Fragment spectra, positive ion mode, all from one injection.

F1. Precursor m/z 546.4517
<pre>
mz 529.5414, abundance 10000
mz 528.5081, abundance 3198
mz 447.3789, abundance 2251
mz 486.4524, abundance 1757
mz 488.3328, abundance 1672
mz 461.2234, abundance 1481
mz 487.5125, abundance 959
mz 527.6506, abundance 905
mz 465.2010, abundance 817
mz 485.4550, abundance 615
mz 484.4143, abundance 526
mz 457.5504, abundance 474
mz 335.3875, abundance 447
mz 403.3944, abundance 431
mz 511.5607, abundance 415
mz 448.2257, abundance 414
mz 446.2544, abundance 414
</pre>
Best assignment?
Best ion formula, uncertain: C34H60NO4+. A better scan would help confirm this. Much of the strong signal is not assigned to this ion. Elutes at 85.9 min.

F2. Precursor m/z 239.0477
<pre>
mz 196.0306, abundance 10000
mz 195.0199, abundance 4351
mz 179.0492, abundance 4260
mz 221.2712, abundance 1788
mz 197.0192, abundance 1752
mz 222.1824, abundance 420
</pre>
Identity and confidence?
Best ion formula, uncertain: C10H11N2O3S+. A better scan would help confirm this. Elutes at 85.2 min.

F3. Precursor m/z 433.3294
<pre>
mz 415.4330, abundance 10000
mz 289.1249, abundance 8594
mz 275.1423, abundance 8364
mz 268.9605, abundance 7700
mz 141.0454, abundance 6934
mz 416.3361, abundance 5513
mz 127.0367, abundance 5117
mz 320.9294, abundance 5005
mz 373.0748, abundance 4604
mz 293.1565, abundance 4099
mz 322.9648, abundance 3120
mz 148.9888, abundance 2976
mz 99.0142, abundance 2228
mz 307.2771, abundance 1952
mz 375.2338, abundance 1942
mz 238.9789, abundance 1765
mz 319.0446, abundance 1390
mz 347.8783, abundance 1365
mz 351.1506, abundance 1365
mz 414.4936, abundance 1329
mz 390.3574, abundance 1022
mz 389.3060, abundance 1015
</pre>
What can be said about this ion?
Best ion formula, uncertain: C27H45O4+. Much of the strong signal is not assigned to this ion. Elutes at 86.2 min.

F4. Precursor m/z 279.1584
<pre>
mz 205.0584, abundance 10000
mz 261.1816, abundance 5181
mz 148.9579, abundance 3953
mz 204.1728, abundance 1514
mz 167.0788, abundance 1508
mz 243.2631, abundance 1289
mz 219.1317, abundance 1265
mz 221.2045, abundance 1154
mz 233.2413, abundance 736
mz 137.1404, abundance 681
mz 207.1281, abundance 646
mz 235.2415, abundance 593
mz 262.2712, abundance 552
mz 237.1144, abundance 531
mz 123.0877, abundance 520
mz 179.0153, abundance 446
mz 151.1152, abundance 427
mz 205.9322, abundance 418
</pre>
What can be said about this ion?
Best ion formula, uncertain: C16H23O4+. A better scan would help confirm this. Much of the strong signal is not assigned to this ion. Elutes at 86.0 min.

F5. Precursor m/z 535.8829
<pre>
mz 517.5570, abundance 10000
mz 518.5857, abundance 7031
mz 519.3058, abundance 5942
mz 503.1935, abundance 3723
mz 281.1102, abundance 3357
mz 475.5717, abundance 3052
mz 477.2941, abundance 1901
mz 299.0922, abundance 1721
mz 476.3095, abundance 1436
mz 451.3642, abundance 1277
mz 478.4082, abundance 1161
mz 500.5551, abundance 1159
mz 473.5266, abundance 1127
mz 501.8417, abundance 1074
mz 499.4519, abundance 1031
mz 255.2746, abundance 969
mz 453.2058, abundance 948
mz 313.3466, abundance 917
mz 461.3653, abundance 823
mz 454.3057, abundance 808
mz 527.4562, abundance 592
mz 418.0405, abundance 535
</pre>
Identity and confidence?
Likely inorganic or metal-containing ion. A better scan would help confirm this. Elutes at 84.9 min.

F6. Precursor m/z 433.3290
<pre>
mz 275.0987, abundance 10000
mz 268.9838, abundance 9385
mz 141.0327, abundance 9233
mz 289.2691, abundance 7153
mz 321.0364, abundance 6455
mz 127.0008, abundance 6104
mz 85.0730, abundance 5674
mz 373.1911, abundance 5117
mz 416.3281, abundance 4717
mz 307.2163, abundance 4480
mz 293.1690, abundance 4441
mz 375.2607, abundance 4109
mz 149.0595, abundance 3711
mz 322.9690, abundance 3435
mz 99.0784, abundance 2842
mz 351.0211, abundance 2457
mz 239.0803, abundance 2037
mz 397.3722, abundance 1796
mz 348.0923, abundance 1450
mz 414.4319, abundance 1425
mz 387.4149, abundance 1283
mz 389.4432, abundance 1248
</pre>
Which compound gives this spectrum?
Best ion formula, uncertain: C27H45O4+. A better scan would help confirm this. Much of the strong signal is not assigned to this ion. Elutes at 85.0 min.

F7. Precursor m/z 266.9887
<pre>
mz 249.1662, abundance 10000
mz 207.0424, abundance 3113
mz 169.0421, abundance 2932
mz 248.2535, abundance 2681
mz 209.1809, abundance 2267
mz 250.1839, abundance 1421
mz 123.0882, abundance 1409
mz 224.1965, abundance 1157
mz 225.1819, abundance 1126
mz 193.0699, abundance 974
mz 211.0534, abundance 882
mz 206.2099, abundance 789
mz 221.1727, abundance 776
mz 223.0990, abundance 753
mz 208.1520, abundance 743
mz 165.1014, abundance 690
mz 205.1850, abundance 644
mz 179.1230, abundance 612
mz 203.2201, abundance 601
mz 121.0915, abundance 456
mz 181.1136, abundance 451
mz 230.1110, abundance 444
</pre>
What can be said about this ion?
Likely inorganic or metal-containing ion. A better scan would help confirm this. Elutes at 85.7 min.

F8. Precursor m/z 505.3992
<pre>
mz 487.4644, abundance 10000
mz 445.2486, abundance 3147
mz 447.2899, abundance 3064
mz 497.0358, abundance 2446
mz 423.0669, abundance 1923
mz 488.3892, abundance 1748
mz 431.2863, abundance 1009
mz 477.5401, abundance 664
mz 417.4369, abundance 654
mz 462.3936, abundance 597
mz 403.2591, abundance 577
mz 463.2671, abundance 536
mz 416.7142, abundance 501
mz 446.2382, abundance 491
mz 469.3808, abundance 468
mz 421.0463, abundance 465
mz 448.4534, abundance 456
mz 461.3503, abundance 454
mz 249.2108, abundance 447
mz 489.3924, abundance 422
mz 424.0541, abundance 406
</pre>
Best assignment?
Best ion formula, uncertain: C30H53N2O4+. A better scan would help confirm this. Much of the strong signal is not assigned to this ion. Elutes at 86.1 min.

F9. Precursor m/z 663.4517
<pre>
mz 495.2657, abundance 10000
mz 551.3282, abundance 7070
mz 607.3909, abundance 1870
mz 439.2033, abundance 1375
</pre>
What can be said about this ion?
Fragments: 607.3909 C38H56O4P+, 551.3282 C34H48O4P+, 495.2657 C30H40O4P+, 439.2033 C26H32O4P+. Tentatively Tris(2,4-di-tert-butylphenyl)phosphate, CC(C)(C)c1ccc(OP(=O)(Oc2ccc(C(C)(C)C)cc2C(C)(C)C)Oc2ccc(C(C)(C)C)cc2C(C)(C)C)c(C(C)(C)C)c1 (C42H63O4P, [M+H]+). Elutes at 85.5 min.
Chance of each structure for C42H63O4P [M+H]+: 0.54 Tris(2,4-di-tert-butylphenyl)phosphate, CC(C)(C)c1ccc(OP(=O)(Oc2ccc(C(C)(C)C)cc2C(C)(C)C)Oc2ccc(C(C)(C)C)cc2C(C)(C)C)c(C(C)(C)C)c1 | 0.04 tris(3,5-ditert-butylphenyl) phosphate, CC(C)(C)c1cc(OP(=O)(Oc2cc(C(C)(C)C)cc(C(C)(C)C)c2)Oc2cc(C(C)(C)C)cc(C(C)(C)C)c2)cc(C(C)(C)C)c1 | 0.42 not listed

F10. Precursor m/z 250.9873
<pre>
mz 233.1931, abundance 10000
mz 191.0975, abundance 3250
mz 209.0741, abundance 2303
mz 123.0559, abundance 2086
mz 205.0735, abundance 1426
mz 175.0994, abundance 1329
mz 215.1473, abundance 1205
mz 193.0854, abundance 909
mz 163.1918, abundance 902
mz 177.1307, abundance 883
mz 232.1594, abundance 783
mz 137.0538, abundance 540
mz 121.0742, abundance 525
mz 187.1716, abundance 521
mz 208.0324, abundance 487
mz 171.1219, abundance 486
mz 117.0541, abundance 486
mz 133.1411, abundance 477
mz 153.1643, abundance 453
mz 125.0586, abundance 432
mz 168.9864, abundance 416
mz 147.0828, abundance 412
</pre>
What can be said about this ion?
Likely inorganic or metal-containing ion. A better scan would help confirm this. Elutes at 86.3 min.

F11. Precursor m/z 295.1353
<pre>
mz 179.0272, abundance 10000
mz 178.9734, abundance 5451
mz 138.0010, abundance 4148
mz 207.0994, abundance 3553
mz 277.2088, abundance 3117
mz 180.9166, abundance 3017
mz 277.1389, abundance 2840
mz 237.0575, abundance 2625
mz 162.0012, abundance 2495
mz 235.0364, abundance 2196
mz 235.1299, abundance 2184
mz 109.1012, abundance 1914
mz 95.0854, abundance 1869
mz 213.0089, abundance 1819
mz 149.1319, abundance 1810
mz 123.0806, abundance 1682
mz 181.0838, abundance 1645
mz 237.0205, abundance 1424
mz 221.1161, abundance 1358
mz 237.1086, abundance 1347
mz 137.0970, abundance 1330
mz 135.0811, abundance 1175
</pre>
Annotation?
Small ions: 149.1319 C11H17+, 137.0970 C9H13O+, 135.0811 C9H11O+, 123.0806 C8H11O+, 109.1012 C8H13+, 95.0854 C7H11+. Elutes at 85.6 min.

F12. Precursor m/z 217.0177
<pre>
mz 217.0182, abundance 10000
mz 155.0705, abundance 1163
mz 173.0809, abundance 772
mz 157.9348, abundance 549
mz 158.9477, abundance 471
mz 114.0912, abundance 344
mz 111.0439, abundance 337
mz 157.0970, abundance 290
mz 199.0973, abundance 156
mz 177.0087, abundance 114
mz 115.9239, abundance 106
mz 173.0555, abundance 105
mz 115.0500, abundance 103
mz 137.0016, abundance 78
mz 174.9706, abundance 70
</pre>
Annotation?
Not annotated. Elutes at 85.3 min.

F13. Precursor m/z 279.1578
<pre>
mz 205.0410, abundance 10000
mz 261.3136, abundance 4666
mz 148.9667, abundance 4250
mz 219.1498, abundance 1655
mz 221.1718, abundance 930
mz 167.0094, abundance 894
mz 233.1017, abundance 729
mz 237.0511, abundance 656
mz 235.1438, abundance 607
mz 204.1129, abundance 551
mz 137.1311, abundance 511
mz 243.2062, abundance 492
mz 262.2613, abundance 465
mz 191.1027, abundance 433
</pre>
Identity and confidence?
Best ion formula, uncertain: C16H23O4+. A better scan would help confirm this. Much of the strong signal is not assigned to this ion. Elutes at 84.9 min.

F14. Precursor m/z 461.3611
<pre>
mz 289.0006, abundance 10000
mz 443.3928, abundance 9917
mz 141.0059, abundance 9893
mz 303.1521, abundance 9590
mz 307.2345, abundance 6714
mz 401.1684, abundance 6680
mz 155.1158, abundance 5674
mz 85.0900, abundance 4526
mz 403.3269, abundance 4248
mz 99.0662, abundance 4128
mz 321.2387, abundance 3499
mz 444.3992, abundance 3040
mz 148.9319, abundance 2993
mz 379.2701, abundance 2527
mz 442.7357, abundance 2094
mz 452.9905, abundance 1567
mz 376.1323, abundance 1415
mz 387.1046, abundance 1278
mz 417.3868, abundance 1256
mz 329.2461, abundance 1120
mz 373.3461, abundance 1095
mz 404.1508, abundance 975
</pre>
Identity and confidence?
Best ion formula, uncertain: C29H49O4+. A better scan would help confirm this. Much of the strong signal is not assigned to this ion. Elutes at 85.6 min.

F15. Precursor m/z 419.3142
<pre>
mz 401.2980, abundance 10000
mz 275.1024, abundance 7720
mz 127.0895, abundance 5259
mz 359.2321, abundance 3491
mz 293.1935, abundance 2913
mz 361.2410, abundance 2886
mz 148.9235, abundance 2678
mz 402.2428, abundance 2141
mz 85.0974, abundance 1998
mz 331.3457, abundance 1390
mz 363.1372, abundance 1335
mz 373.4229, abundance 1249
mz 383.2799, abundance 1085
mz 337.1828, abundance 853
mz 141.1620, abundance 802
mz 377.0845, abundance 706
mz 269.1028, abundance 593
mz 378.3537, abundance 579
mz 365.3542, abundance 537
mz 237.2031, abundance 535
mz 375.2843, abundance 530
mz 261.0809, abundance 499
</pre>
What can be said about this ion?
Ion formula C26H43O4+; adduct and structure open. A better scan would help confirm this. Much of the strong signal is not assigned to this ion. Elutes at 85.1 min.

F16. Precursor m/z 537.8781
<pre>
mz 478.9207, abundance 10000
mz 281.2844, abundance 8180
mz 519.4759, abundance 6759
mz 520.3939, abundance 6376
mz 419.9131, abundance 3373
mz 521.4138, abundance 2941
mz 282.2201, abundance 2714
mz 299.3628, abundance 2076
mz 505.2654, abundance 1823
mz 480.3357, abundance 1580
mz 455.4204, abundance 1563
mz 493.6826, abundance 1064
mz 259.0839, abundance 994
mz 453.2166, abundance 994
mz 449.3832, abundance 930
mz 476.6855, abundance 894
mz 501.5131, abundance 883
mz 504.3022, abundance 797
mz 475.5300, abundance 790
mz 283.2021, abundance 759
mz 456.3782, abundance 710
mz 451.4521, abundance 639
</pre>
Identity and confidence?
Likely inorganic or metal-containing ion. A better scan would help confirm this. Elutes at 85.3 min.

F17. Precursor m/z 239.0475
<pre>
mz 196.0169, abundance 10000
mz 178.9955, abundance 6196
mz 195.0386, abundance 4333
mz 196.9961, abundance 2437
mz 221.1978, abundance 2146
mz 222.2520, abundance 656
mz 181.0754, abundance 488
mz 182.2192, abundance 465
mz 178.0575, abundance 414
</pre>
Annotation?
Likely inorganic or metal-containing ion. A better scan would help confirm this. Elutes at 86.3 min.

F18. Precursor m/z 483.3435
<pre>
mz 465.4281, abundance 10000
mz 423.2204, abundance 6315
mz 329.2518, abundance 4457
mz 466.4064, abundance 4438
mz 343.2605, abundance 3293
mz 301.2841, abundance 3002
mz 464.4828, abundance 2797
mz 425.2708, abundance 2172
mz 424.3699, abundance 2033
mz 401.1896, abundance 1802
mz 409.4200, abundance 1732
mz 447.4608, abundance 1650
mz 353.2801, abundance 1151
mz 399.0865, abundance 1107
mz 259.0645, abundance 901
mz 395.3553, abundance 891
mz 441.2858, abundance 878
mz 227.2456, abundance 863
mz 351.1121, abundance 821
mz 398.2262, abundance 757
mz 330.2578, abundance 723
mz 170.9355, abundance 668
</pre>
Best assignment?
Best ion formula, uncertain: C29H48NaO4+. This ion alone may not settle the call. Elutes at 85.7 min.

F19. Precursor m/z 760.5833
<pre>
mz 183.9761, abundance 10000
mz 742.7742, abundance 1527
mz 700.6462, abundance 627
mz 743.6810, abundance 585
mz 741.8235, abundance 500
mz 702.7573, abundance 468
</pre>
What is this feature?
Best ion formula, uncertain: C42H83NO8P+. Elutes at 85.9 min.

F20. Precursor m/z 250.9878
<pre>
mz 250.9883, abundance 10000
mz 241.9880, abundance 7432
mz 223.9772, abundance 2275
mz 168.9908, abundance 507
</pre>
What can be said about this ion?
Likely inorganic or metal-containing ion. Elutes at 85.1 min.

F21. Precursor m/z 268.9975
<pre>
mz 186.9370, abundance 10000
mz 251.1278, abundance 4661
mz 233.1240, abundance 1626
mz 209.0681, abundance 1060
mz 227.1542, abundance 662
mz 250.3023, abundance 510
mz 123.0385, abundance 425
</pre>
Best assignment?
Likely salt cluster ion: C6H9O6Na4+. A better scan would help confirm this. Elutes at 85.4 min.

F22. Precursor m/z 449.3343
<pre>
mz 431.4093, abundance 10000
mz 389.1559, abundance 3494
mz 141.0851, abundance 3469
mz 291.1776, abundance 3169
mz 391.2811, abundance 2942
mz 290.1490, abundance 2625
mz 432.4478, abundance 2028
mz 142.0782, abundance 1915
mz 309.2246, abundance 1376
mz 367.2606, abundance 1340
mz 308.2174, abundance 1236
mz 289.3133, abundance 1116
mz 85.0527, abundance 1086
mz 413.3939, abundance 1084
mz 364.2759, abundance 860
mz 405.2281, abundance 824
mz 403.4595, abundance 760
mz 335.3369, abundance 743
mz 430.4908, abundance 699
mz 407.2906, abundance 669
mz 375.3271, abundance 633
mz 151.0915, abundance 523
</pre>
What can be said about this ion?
Best ion formula, uncertain: C26H45N2O4+. A better scan would help confirm this. Much of the strong signal is not assigned to this ion. Elutes at 85.2 min.

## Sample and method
Organism or sample type: Homo sapiens
Acquired on: LTQ Orbitrap Velos
Material: Calu-3 2B4 cells
Treatment: mock infection
Method: lipidomics, positive mode
Time: 0 hours
Project: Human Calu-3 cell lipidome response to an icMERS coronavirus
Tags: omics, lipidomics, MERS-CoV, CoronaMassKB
